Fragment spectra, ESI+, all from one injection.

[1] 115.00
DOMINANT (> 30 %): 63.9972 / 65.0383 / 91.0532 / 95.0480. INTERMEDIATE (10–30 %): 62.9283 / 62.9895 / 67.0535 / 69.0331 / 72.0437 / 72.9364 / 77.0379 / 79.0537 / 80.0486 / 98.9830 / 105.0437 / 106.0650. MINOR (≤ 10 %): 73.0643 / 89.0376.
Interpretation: No formula scored well. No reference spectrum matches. Elutes at 150 s.

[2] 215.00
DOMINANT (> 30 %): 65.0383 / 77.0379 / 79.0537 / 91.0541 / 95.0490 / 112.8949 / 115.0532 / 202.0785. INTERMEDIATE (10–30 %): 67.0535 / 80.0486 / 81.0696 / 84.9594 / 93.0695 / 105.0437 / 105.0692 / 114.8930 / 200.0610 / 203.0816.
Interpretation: By mass alone: 95.0490 C6H7O+, 91.0541 C7H7+, 65.0383 C5H5+. Often a marker: 91.0541 (benzyl or tropylium); isomers are possible. No formula scored well. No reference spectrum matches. Elutes at 150 s.

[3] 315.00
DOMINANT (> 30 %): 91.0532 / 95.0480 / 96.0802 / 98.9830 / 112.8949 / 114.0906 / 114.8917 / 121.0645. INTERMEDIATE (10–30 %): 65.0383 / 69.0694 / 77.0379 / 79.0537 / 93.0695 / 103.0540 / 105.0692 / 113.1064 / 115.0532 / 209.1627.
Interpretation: Likely inorganic or metal-containing ion. This scan alone may not settle the call. Elutes at 150 s.

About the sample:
Study organism: Water
Study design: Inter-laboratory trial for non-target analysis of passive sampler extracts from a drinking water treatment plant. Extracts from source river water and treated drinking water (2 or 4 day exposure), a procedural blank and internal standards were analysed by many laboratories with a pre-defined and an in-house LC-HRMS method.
Material: river water passive sampler extract
Method: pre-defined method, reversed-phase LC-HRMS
